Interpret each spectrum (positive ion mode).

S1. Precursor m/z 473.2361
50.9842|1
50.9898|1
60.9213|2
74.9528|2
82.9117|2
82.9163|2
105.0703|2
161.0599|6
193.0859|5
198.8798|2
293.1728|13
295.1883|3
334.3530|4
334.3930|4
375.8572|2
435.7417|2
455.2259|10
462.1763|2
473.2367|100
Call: Ion formula probably C21H38NaO10+. RT 3.5 min.
Peak formulas, by exact mass: 50.9842 CNaO+ | 105.0703 C8H9+ | 161.0599 C10H9O2+ | 193.0859 C11H13O3+ | 293.1728 C15H26NaO4+ | 295.1883 C15H28NaO4+ | 455.2259 C21H36NaO9+ (loss of H2O) | 473.2367 C21H38NaO10+ precursor

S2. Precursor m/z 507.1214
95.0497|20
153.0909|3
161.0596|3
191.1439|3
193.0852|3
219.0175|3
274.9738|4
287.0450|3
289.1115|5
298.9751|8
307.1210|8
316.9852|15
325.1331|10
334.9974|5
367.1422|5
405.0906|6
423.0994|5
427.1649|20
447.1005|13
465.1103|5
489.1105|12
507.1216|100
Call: Neutral losses: H2O to 489.1105, C2H2O to 465.1103, C2H4O2 to 447.1005, SO3 to 427.1649. By mass alone: 95.0497 C6H7O+. Candidate ion formulas, none certain: C24H24N2NaO7S+, score 0.17. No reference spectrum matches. RT 3.9 min.

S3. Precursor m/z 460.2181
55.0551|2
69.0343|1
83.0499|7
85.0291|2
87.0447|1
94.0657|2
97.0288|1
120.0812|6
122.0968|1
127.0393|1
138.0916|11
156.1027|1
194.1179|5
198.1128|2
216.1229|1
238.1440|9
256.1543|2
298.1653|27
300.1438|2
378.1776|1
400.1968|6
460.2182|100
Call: C21H34NO10+; most likely C21H33NO10 as [M+H]+. No structure assigned. RT 3.5 min.
Peak formulas, by exact mass: 55.0551 C4H7+ | 83.0499 C5H7O+ | 85.0291 C4H5O2+ | 94.0657 C6H8N+ | 120.0812 C8H10N+ | 122.0968 C8H12N+ | 127.0393 C6H7O3+ | 138.0916 C8H12NO+ | 156.1027 C8H14NO2+ | 194.1179 C11H16NO2+ | 198.1128 C10H16NO3+ | 216.1229 C10H18NO4+ | 238.1440 C13H20NO3+ | 256.1543 C13H22NO4+ | 298.1653 C15H24NO5+ | 300.1438 C14H22NO6+ | 400.1968 C19H30NO8+ (loss of C2H4O2) | 460.2182 C21H34NO10+ precursor

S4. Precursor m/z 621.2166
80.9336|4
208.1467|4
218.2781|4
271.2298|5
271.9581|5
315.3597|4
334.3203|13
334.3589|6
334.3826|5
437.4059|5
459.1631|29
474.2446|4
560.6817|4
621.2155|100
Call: Ion formula probably C28H38NaO14+. RT 3.6 min.

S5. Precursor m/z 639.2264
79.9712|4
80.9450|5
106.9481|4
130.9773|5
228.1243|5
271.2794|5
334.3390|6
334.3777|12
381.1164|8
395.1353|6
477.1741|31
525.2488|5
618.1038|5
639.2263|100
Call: Ion formula probably C28H40NaO15+. RT 3.3 min.

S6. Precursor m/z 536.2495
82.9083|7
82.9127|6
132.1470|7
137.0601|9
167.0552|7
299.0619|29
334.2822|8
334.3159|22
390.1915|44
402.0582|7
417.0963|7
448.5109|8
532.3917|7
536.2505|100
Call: Neutral losses: C6H10O4 to 390.1915. By mass alone: 137.0601 C8H9O2+. Formula: undetermined. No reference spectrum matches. RT 4.0 min.

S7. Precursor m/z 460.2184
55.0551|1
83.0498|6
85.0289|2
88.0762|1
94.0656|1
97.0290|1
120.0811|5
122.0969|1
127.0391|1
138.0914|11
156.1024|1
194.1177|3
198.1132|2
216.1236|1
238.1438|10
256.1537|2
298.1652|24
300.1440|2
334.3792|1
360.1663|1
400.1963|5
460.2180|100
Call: C21H34NO10+; most likely C21H33NO10 as [M+H]+. No structure assigned. RT 2.1 min.
Peak formulas, by exact mass: 55.0551 C4H7+ | 83.0498 C5H7O+ | 85.0289 C4H5O2+ | 94.0656 C6H8N+ | 120.0811 C8H10N+ | 122.0969 C8H12N+ | 127.0391 C6H7O3+ | 138.0914 C8H12NO+ | 156.1024 C8H14NO2+ | 194.1177 C11H16NO2+ | 198.1132 C10H16NO3+ | 216.1236 C10H18NO4+ | 238.1438 C13H20NO3+ | 298.1652 C15H24NO5+ | 300.1440 C14H22NO6+ | 400.1963 C19H30NO8+ (loss of C2H4O2) | 460.2180 C21H34NO10+ precursor

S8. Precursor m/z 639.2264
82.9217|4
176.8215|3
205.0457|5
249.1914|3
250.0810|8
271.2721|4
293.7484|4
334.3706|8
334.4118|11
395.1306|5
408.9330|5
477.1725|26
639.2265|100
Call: Ion formula C28H40NaO15+; adduct and structure open. A better scan would help confirm this. RT 2.0 min.

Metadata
Sample origin: Petasites hybridus
Instrument: Orbitrap Fusion
Study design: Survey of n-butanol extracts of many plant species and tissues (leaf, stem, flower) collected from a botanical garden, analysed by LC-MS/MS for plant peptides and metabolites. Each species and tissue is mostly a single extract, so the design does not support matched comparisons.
Material: leaf
Setting: botanical garden, adult live plants
Data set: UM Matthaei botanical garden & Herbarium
